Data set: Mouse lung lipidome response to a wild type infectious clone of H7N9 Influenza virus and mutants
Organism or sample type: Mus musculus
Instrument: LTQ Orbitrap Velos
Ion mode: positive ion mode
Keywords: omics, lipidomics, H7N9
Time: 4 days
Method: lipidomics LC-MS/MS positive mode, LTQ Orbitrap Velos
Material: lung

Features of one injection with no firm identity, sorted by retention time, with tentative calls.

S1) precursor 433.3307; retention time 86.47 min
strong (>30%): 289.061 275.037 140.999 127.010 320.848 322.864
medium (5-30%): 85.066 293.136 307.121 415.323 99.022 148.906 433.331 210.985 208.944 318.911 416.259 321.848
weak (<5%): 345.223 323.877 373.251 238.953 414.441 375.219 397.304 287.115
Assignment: Tentative composition C27H45O4+. Much of the strong signal is not assigned to this ion.

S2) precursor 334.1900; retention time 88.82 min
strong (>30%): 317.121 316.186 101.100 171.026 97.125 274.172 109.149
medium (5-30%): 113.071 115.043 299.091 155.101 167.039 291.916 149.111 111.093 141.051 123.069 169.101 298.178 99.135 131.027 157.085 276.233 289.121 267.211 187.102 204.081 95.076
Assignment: By mass alone: 169.101 C13H13+, 113.071 C5H9N2O+. No formula scored well. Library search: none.

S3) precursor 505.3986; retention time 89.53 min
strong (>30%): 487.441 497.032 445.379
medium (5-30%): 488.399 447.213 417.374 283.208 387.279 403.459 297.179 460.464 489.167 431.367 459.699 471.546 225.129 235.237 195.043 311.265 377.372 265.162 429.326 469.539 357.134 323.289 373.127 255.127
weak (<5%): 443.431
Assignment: Tentative composition C30H53N2O4+. A better scan would help confirm this.
